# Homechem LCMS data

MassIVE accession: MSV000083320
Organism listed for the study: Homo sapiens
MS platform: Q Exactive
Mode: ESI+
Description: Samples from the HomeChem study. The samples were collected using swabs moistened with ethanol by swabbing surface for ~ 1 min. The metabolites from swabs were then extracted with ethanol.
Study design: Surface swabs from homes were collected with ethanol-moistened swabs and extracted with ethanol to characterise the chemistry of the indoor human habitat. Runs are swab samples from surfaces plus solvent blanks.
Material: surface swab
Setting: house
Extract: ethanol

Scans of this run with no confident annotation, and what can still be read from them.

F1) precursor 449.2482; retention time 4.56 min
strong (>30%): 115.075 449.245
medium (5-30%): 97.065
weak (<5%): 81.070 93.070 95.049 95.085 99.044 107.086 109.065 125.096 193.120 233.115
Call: Formula candidates: C32H33O2+ (score 0.80, explains 91%). Assuming C32H33O2+: assigned ions: 115.075 C6H11O2+, 97.065 C6H9O+.

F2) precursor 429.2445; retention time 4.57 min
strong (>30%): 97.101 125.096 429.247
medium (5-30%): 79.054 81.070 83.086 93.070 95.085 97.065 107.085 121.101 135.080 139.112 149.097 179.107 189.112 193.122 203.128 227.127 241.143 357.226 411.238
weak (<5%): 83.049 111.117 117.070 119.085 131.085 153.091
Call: Low-mass fragments fit 149.097 C10H13O+, 139.112 C9H15O+, 135.080 C9H11O+, 131.085 C10H11+, 125.096 C8H13O+, 121.101 C9H13+, 119.085 C9H11+, 117.070 C9H9+, 111.117 C8H15+, 107.085 C8H11+, 97.101 C7H13+, 97.065 C6H9O+, 95.085 C7H11+, 93.070 C7H9+, 83.086 C6H11+, 83.049 C5H7O+, 81.070 C6H9+, 79.054 C6H7+. Formula candidates: C17H37N2O10+ (score 0.28, explains 92%).

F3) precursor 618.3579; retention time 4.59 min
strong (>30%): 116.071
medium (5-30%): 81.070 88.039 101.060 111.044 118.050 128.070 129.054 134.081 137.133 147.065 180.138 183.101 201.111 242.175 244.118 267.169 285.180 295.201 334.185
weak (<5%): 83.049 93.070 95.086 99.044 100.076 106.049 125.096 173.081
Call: Low-mass fragments fit 137.133 C10H17+, 134.081 C5H12NO3+, 118.050 C4H8NO3+, 116.071 C5H10NO2+, 111.044 C6H7O2+, 101.060 C5H9O2+, 88.039 C3H6NO2+, 81.070 C6H9+.

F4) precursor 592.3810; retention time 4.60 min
strong (>30%): 111.044 [C6H7O2+] 129.055 [C6H9O3+] 147.065 [C6H11O4+] 295.202 [C16H27N2O3+] 513.317 [C26H45N2O8+ loss of C2H9NO2]
medium (5-30%): 83.049 [C5H7O+] 88.039 [C3H6NO2+] 97.101 [C7H13+] 101.059 [C5H9O2+] 115.075 [C6H11O2+] 118.050 [C4H8NO3+] 125.096 [C8H13O+] 137.133 [C10H17+] 151.076 [C9H11O2+] 173.081 [C8H13O4+] 180.138 [C11H18NO+] 189.112 [C9H17O4+] 201.112 [C10H17O4+] 219.123 [C10H19O5+] 227.128 [C12H19O4+] 242.174 [C13H24NO3+] 245.138 [C12H21O5+] 267.170 [C14H23N2O3+] 285.180 [C14H25N2O4+] 291.180 [C14H27O6+] 357.238 [C18H33N2O5+] 485.287 557.341 [C28H49N2O9+ loss of H2O + NH3]
Call: Ion formula probably C28H54N3O10+. This ion alone may not settle the call. Estimated probability 0.65.

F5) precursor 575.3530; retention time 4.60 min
strong (>30%): 101.060 [C5H9O2+] 111.044 [C6H7O2+] 129.055 [C6H9O3+] 147.065 [C6H11O4+] 295.202 [C16H27N2O3+]
medium (5-30%): 83.049 [C5H7O+] 88.039 [C3H6NO2+] 95.086 [C7H11+] 116.071 [C5H10NO2+] 118.050 [C4H8NO3+] 137.132 [C10H17+] 173.081 [C8H13O4+] 180.138 [C11H18NO+] 201.112 [C10H17O4+] 219.124 [C10H19O5+] 224.164 [C13H22NO2+] 242.175 [C13H24NO3+] 245.139 [C12H21O5+] 267.171 [C14H23N2O3+] 281.186 [C15H25N2O3+] 285.182 [C14H25N2O4+] 291.180 [C14H27O6+] 343.173 345.188 [C12H29N2O9+] 357.238 [C18H33N2O5+] 485.287 [C24H41N2O8+ loss of C4H10O2] 513.316 [C26H45N2O8+ loss of C2H6O2] 557.346
Call: Ion formula probably C28H51N2O10+. Estimated probability 0.59.

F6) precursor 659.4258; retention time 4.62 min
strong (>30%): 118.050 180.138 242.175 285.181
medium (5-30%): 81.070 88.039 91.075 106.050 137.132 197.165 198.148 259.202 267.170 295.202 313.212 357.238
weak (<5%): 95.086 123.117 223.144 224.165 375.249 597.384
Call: Formula candidates: C37H59N2O8+ (score 0.53, explains 100%). Top candidate: [M+H]+ of C37H58N2O8. Assuming C37H59N2O8+: assigned ions: 375.249 C18H35N2O6+, 357.238 C18H33N2O5+, 313.212 C16H29N2O4+, 295.202 C16H27N2O3+, 285.181 C14H25N2O4+, 267.170 C14H23N2O3+, 259.202 C13H27N2O3+, 242.175 C13H24NO3+, 223.144 C12H19N2O2+, 198.148 C11H20NO2+, 197.165 C11H21N2O+, 180.138 C11H18NO+, 137.132 C10H17+, 118.050 C4H8NO3+, 106.050 C3H8NO3+, 95.086 C7H11+, 91.075 C4H11O2+, 88.039 C3H6NO2+, 81.070 C6H9+.

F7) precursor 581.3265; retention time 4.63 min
strong (>30%): 88.039 [C3H6NO2+] 99.044 [C5H7O2+]
medium (5-30%): 115.075 [C6H11O2+] 159.102 [C8H15O3+]
weak (<5%): 97.065 117.055 123.080 125.096 141.091 231.123 [C11H19O5+] 503.284
Call: Ion formula probably C26H49N2O12+. This ion alone may not settle the call. Estimated probability 0.63.

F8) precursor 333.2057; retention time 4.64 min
strong (>30%): 333.204 [C20H29O4+ (precursor)]
medium (5-30%): 81.070 [C6H9+] 93.070 [C7H9+] 95.086 [C7H11+] 99.044 [C5H7O2+] 105.070 [C8H9+] 107.085 [C8H11+] 109.065 [C7H9O+] 111.080 [C7H11O+] 119.085 [C9H11+] 121.065 [C8H9O+] 121.101 [C9H13+] 123.080 [C8H11O+] 133.101 [C10H13+] 135.080 [C9H11O+ loss of C11H18O3] 137.096 [C9H13O+ loss of C11H16O3] 145.102 [C11H13+ loss of C9H16O4] 147.117 [C11H15+ loss of C9H14O4] 149.096 [C10H13O+ loss of C10H16O3] 159.117 [C12H15+ loss of C8H14O4] 161.096 [C11H13O+ loss of C9H16O3] 163.112 [C11H15O+ loss of C9H14O3] 167.107 [C10H15O2+ loss of C10H14O2] 173.132 [C13H17+ loss of C7H12O4] 195.099 205.122 [C13H17O2+ loss of C7H12O2] 287.200 [C19H27O2+ loss of CH2O2] 315.196 [C20H27O3+ loss of H2O]
Call: Composition C20H29O4+; not identified further. Estimated probability 0.99.

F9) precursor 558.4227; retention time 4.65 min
strong (>30%): 117.091 [C6H13O2+]
medium (5-30%): 99.081 [C6H11O+] 115.075 [C6H11O2+] 175.133 [C9H19O3+] 233.174 [C12H25O4+]
weak (<5%): 81.070 87.044 95.085 97.065 99.044 101.096 107.085 [C8H11+] 109.101 123.117 125.096 [C8H13O+] 143.107 291.217 541.394 [C27H57O10+ loss of NH3]
Call: [M+NH4]+ of C27H56O10, probably PPG (9), CC(O)COC(C)COC(C)COC(C)COC(C)COC(C)COC(C)COC(C)COC(C)CO. Estimated probability 0.81.
Possible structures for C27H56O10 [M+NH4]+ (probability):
- PPG (9), CC(O)COC(C)COC(C)COC(C)COC(C)COC(C)COC(C)COC(C)COC(C)CO, p=0.81
- not listed, p=0.19

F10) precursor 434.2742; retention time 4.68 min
strong (>30%): 97.101 [C7H13+] 109.101 [C8H13+] 125.096 [C8H13O+] 189.112 [C9H17O4+] 227.128 [C12H19O4+] 229.143 [C12H21O4+] 245.138 [C12H21O5+ loss of C9H19NO3] 399.238 [C21H35O7+ loss of H2O + NH3]
medium (5-30%): 81.070 [C6H9+] 83.086 [C6H11+] 93.070 [C7H9+] 107.085 [C8H11+] 119.086 [C9H11+] 135.080 [C9H11O+] 153.091 [C9H13O2+] 155.107 [C9H15O2+] 171.102 [C9H15O3+] 173.117 [C9H17O3+] 336.187
weak (<5%): 79.054 83.049 85.065 91.054 95.086 111.080 137.095 143.106 174.903
Call: C21H40NO8+; most likely C21H36O8 as [M+NH4]+. No structure assigned. Estimated probability 0.98.

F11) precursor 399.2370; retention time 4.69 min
strong (>30%): 97.101 [C7H13+] 109.101 [C8H13+] 125.096 [C8H13O+] 189.112 [C9H17O4+] 399.238 [C21H35O7+ (precursor)]
medium (5-30%): 79.054 [C6H7+] 81.070 [C6H9+] 83.086 [C6H11+] 91.054 [C7H7+] 93.070 [C7H9+] 95.085 [C7H11+] 107.085 [C8H11+] 111.080 [C7H11O+] 119.085 [C9H11+] 135.080 [C9H11O+] 153.091 [C9H13O2+] 155.107 [C9H15O2+] 171.102 [C9H15O3+] 173.118 [C9H17O3+] 227.127 [C12H19O4+ loss of C9H16O3]
weak (<5%): 83.049 85.065 95.049 123.080 133.101 137.096 [C9H13O+] 143.107 173.132
Call: C21H35O7+; most likely C21H34O7 as [M+H]+. No structure assigned. Estimated probability 0.74.

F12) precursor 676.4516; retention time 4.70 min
strong (>30%): 118.050 137.133 [C10H17+] 180.138 [C11H18NO+] 242.175 [C13H24NO3+] 259.202 285.181 313.211 357.238 375.248
medium (5-30%): 81.070 [C6H9+] 88.039 91.075 [C4H11O2+] 93.070 [C7H9+] 99.044 [C5H7O2+] 106.050 116.070 123.080 [C8H11O+] 125.096 [C8H13O+] 153.091 [C9H13O2+] 197.164 198.149 [C11H20NO2+] 227.127 [C12H19O4+] 241.154 267.170 295.202 597.380 641.411 [C31H61O13+ loss of H2O + NH3] 659.423 [C31H63O14+ loss of NH3]
Call: Ion formula probably C31H66NO14+. A better scan would help confirm this. Estimated probability 0.50.

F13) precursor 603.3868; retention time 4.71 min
strong (>30%): 101.060 [C5H9O2+] 111.044 [C6H7O2+] 129.054 [C6H9O3+] 137.132 [C10H17+] 147.065 [C6H11O4+] 197.165 198.149 295.201 487.337 [C28H48NaO5+ loss of C5H8O3]
medium (5-30%): 81.070 [C6H9+] 91.075 [C4H11O2+] 95.085 [C7H11+] 116.071 154.159 180.138 201.112 [C10H17O4+] 252.197 291.179 [C14H27O6+] 313.212 513.319 603.394
weak (<5%): 83.049 [C5H7O+] 123.117 128.070 183.101 219.123 [C10H19O5+] 241.155 423.248
Call: Ion formula probably C33H56NaO8+. The call may need more than this one scan. Estimated probability 0.52.

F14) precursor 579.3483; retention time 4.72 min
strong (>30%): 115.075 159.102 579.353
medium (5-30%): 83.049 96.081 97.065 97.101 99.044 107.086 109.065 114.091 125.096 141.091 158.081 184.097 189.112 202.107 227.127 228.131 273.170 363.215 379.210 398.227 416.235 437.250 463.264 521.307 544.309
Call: Low-mass fragments fit 159.102 C8H15O3+, 141.091 C8H13O2+, 115.075 C6H11O2+, 114.091 C6H12NO+, 109.065 C7H9O+, 107.086 C8H11+, 99.044 C5H7O2+, 97.101 C7H13+, 97.065 C6H9O+, 96.081 C6H10N+, 83.049 C5H7O+.

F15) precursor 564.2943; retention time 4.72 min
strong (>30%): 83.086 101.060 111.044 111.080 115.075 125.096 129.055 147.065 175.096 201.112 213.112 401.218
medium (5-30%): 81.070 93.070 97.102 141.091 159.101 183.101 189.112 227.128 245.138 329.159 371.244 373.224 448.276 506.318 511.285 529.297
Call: Low-mass fragments fit 159.101 C8H15O3+, 141.091 C8H13O2+, 129.055 C6H9O3+, 125.096 C8H13O+, 115.075 C6H11O2+, 111.080 C7H11O+, 111.044 C6H7O2+, 101.060 C5H9O2+, 97.102 C7H13+, 93.070 C7H9+, 83.086 C6H11+, 81.070 C6H9+. Formula candidates: C33H42NO7+ (score 0.37, explains 93%).
